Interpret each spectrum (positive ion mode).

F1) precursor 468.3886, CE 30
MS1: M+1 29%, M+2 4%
Strong [> 50 %]:
89.0597; 85.1013 [C6H13+]; 71.0860 [C5H11+]; 451.3633 [C24H51O7+ (loss of NH3)]
Medium [10–50 %]:
57.0705 [C4H9+]; 59.0497 [C3H7O+]; 133.0857; 177.1120; 117.0545 [C5H9O3+]; 141.1636 [C10H21+]; 393.3194 [C21H45O6+ (loss of C3H9NO)]; 235.1539 [C11H23O5+]; 131.1064 [C7H15O2+]
Weak [≤ 10 %]:
99.1167 [C7H15+]; 73.0289 [C3H5O2+]; 311.1696; 87.0441 [C4H7O2+]; 311.2060 [C14H31O7+]; 253.1645 [C11H25O6+]; 237.1695 [C11H25O5+]; 273.2425; 283.1750 [C12H27O7+]; 83.0856 [C6H11+]; 229.2163 [C14H29O2+]; 452.3660; 73.0652 [C4H9O+]; 117.0908 [C6H13O2+]; 195.1220 [C8H19O5+]; 69.0705; 335.2794; 423.3310; 131.0701; 149.1173; 103.0752; 161.1172; 107.0703
Annotation: Tentatively Hexaethylene glycol monododecyl ether, CCCCCCCCCCCCOCCOCCOCCOCCOCCOCCO or a related isomer (C24H50O7, [M+NH4]+). Confidence 0.53. Eluted at 845 s.
Ranked candidates for C24H50O7 [M+NH4]+: Hexaethylene glycol monododecyl ether, CCCCCCCCCCCCOCCOCCOCCOCCOCCOCCO (53%); not listed (47%)

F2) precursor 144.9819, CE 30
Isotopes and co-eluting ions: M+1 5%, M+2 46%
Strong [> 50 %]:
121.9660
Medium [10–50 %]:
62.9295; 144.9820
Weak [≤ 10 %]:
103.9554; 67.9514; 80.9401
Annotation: Reads as inorganic or metal-containing ion. Confidence 0.80. Eluted at 866 s.

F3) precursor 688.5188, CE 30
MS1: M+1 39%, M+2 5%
Strong [> 50 %]:
89.0597 [C4H9O2+]
Medium [10–50 %]:
59.0497 [C3H7O+]; 85.1013 [C6H13+]; 688.5200 [precursor]; 71.0859 [C5H11+]; 133.0858 [C6H13O3+]; 57.0704 [C4H9+]; 87.0441 [C4H7O2+]; 117.0909 [C6H13O2+]; 177.1118 [C8H17O4+]; 101.0596 [C5H9O2+]
Weak [≤ 10 %]:
73.0651 [C4H9O+]; 671.4941 [C34H71O12+ (loss of NH3)]; 141.1636 [C10H21+]; 273.2423 [C16H33O3+]; 110.0361; 73.0288 [C3H5O2+]; 221.1381 [C10H21O5+]; 99.1167 [C7H15+]; 555.4083 [C28H59O10+]; 57.0340 [C3H5O+]; 83.0857 [C6H11+]; 131.0701 [C6H11O3+]; 193.0492 [C10H9O4+]; 115.0752 [C6H11O2+]; 161.1171 [C8H17O3+]; 283.1750; 175.1329; 206.0575; 175.0965; 415.2537; 88.0232; 103.0753; 229.2157; 135.1013; 130.0862
Annotation: Tentatively CCCCCCCCCCCCOCCOCCOCCOCCOCCOCCOCCOCCOCCOCCOCCO or a related isomer (C34H70O12, [M+NH4]+). Class: Organooxygen compounds. Confidence 0.54. Eluted at 837 s.
Ranked candidates for C34H70O12 [M+NH4]+: CCCCCCCCCCCCOCCOCCOCCOCCOCCOCCOCCOCCOCCOCCOCCO (54%); not listed (46%)

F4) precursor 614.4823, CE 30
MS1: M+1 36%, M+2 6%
Strong [> 50 %]:
89.0597 [C4H9O2+]; 71.0860 [C5H11+]; 85.1013 [C6H13+]; 57.0705 [C4H9+]
Medium [10–50 %]:
59.0497 [C3H7O+]; 614.4841 [precursor]; 133.0858 [C6H13O3+]; 87.0441 [C4H7O2+]; 177.1120 [C8H17O4+]; 117.0909 [C6H13O2+]; 597.4570 [C31H65O10+ (loss of NH3)]; 141.1636 [C10H21+]; 73.0652 [C4H9O+]; 202.0836; 99.1168 [C7H15+]
Weak [≤ 10 %]:
313.1520; 283.1756 [C12H27O7+]; 314.1550; 103.0752 [C5H11O2+]; 273.2423 [C16H33O3+]; 83.0857 [C6H11+]; 323.2051 [C15H31O7+]; 341.2167 [C15H33O8+]; 131.1066 [C7H15O2+]; 221.1385 [C10H21O5+]; 57.0342 [C3H5O+]; 326.1560; 131.0705 [C6H11O3+]; 175.1326 [C9H19O3+]; 325.1537; 161.1172 [C8H17O3+]; 203.0873; 69.0703; 265.1649; 73.0288; 229.2159
Annotation: Tentatively CCCCCCCCCCOCC(C)OCC(C)OCC(C)OCCOCCOCCOCCOCCOCCO or a related isomer (C31H64O10, [M+NH4]+). Confidence 0.59. Eluted at 862 s.
Ranked candidates for C31H64O10 [M+NH4]+: CCCCCCCCCCOCC(C)OCC(C)OCC(C)OCCOCCOCCOCCOCCOCCO (59%); CCCCCCCCCCCCCOCCOCCOCCOCCOCCOCCOCCOCCOCCO (6%); not listed (35%)

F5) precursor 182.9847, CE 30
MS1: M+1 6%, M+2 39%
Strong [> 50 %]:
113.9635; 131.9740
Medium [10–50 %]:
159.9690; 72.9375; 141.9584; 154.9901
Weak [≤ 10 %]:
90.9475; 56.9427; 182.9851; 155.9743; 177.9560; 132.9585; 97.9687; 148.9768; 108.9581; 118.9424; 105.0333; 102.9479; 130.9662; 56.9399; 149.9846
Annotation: Reads as inorganic or metal-containing ion. Confidence 0.80. Eluted at 858 s.

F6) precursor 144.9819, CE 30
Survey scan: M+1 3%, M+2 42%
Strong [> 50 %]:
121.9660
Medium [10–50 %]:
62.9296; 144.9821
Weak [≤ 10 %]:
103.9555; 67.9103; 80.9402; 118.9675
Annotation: Reads as inorganic or metal-containing ion. Confidence 0.80. Eluted at 851 s.

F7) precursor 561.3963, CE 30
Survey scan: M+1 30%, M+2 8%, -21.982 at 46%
Strong [> 50 %]:
561.3969 [precursor]
Weak [≤ 10 %]:
59.0497 [C3H7O+]; 89.0598 [C4H9O2+]; 67.8905; 133.0858 [C6H13O3+]; 117.0910 [C6H13O2+]; 87.0440 [C4H7O2+]; 101.0596 [C5H9O2+]; 67.8945
Annotation: Tentatively CCCCCCCCCCOCC(C)OCC(C)OCCOCCOCCOCCOCCOCCO or a related isomer (C28H58O9, [M+Na]+). This ion alone may not settle the call. Confidence 0.50. Eluted at 845 s.

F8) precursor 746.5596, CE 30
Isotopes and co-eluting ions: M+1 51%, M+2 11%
Strong [> 50 %]:
89.0597 [C4H9O2+]; 59.0497 [C3H7O+]; 71.0860 [C5H11+]; 85.1013 [C6H13+]; 57.0705 [C4H9+]; 133.0858 [C6H13O3+]
Medium [10–50 %]:
746.5618 [precursor]; 87.0441 [C4H7O2+]; 117.0909 [C6H13O2+]; 177.1120 [C8H17O4+]; 73.0653 [C4H9O+]; 110.0361 [C6H6O2+•]
Weak [≤ 10 %]:
103.0752 [C5H11O2+]; 57.0341 [C3H5O+]; 73.0288 [C3H5O2+]; 141.1638 [C10H21+]; 99.1168 [C7H15+]; 175.1327 [C9H19O3+]; 729.5362 [C37H77O13+ (loss of NH3)]; 131.0701 [C6H11O3+]; 193.0497 [C10H9O4+]; 455.2846; 115.0754 [C6H11O2+]; 99.0805 [C6H11O+]; 206.0572; 101.0596 [C5H9O2+]; 149.0233 [C8H5O3+]; 221.1382 [C10H21O5+]; 69.0703; 161.1171; 531.3381; 175.0966; 415.2520; 107.0702; 83.0859; 184.0443
Annotation: Ion C37H80NO13+, likely [M+NH4]+ of C37H76O13; structure open. Confidence 0.83. Eluted at 860 s.
Ranked candidates for C37H76O13 [M+NH4]+: CCCCCCCCCCOCC(C)OCC(C)OCC(C)OCCOCCOCCOCCOCCOCCOCCOCCOCCO (in silico) (18%); not listed (82%)

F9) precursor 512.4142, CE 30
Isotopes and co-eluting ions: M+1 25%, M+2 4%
Strong [> 50 %]:
89.0596 [C4H9O2+]; 85.1012 [C6H13+]; 71.0859 [C5H11+]
Medium [10–50 %]:
57.0704 [C4H9+]; 133.0857 [C6H13O3+]; 495.3891 [C26H55O8+ (loss of NH3)]; 59.0497 [C3H7O+]; 273.2421 [C16H33O3+]; 73.0288 [C3H5O2+]; 141.1636 [C10H21+]; 87.0441 [C4H7O2+]; 221.1379 [C10H21O5+]; 117.0545 [C5H9O3+]; 117.0909 [C6H13O2+]; 437.3470 [C23H49O7+ (loss of C3H9NO)]
Weak [≤ 10 %]:
177.1118 [C8H17O4+]; 99.1167 [C7H15+]; 73.0651 [C4H9O+]; 239.1488 [C10H23O6+]; 279.1796 [C13H27O6+]; 379.3049 [C20H43O6+]; 83.0855 [C6H11+]; 101.0597 [C5H9O2+]; 297.1902 [C13H29O7+]; 327.2008 [C14H31O8+]; 496.3926; 175.1330 [C9H19O3+]; 103.0756; 69.0705; 355.1954; 355.2331; 256.2626; 193.1431; 281.1959; 467.3571; 57.0341
Annotation: Tentatively Dodecylheptaglycol, CCCCCCCCCCCCOCCOCCOCCOCCOCCOCCOCCO or a related isomer (C26H54O8, [M+NH4]+). Confidence 0.52. Eluted at 842 s.

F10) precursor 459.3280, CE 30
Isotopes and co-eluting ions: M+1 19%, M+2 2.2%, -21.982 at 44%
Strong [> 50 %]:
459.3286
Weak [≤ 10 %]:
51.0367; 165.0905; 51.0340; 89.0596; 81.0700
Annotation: The ion is C23H48NaO7+. This ion alone may not settle the call. Eluted at 843 s.

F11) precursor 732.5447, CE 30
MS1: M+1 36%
Strong [> 50 %]:
89.0597 [C4H9O2+]; 59.0497 [C3H7O+]
Medium [10–50 %]:
85.1013 [C6H13+]; 71.0860 [C5H11+]; 732.5462 [precursor]; 133.0858 [C6H13O3+]; 87.0441 [C4H7O2+]; 57.0705 [C4H9+]; 117.0909 [C6H13O2+]; 73.0652 [C4H9O+]; 177.1120 [C8H17O4+]
Weak [≤ 10 %]:
110.0362; 73.0288 [C3H5O2+]; 57.0341 [C3H5O+]; 141.1637 [C10H21+]; 273.2422 [C16H33O3+]; 221.1382 [C10H21O5+]; 715.5196 [C36H75O13+ (loss of NH3)]; 193.0493 [C10H9O4+]; 101.0597 [C5H9O2+]; 115.0753 [C6H11O2+]; 175.1326 [C9H19O3+]; 206.0574; 131.0700 [C6H11O3+]; 83.0857 [C6H11+]; 149.0233 [C8H5O3+]; 161.1173 [C8H17O3+]; 599.4351 [C30H63O11+]; 99.1168; 88.0231; 99.0803; 237.0756; 130.0861; 80.0546; 175.0966; 68.0191
Annotation: Tentatively CCCCCCCCCCCCOCCOCCOCCOCCOCCOCCOCCOCCOCCOCCOCCOCCO or a related isomer (C36H74O13, [M+NH4]+). Confidence 0.51. Eluted at 836 s.
Ranked candidates for C36H74O13 [M+NH4]+: CCCCCCCCCCCCOCCOCCOCCOCCOCCOCCOCCOCCOCCOCCOCCOCCO (51%); not listed (49%)

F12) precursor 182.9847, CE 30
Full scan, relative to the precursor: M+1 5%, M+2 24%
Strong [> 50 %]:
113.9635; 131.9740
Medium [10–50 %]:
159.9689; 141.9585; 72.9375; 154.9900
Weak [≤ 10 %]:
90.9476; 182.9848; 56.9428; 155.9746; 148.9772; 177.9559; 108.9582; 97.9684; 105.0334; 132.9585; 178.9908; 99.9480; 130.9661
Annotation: Reads as inorganic or metal-containing ion. Confidence 0.80. Eluted at 842 s.

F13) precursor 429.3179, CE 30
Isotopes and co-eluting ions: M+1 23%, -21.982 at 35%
Strong [> 50 %]:
429.3185 [precursor]
Weak [≤ 10 %]:
71.0861 [C5H11+]; 57.0704 [C4H9+]; 85.1013 [C6H13+]; 165.0912 [C10H13O2+]; 59.0498 [C3H7O+]; 177.0908; 205.1228; 151.0758 [C9H11O2+]; 167.0704; 69.0702 [C5H9+]; 191.1063; 297.7275; 231.1822; 87.0444 [C4H7O2+]; 55.9820; 124.1680
Annotation: Ion C22H46NaO6+, likely [M+Na]+ of C22H46O6; structure open. Class: Organooxygen compounds. This ion alone may not settle the call. Confidence 0.88. Eluted at 867 s.

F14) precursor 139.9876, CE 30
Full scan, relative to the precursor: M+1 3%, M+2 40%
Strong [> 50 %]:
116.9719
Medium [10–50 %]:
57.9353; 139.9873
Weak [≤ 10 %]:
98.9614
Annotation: Reads as inorganic or metal-containing ion. Confidence 0.80. Eluted at 864 s.

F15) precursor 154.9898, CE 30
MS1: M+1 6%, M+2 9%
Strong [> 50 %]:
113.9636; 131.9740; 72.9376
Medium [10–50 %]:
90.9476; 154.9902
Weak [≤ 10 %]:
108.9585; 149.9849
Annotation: Reads as inorganic or metal-containing ion. Confidence 0.80. Eluted at 837 s.

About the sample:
Instrument: Thermo Scientific Q Exactive Plus
Repository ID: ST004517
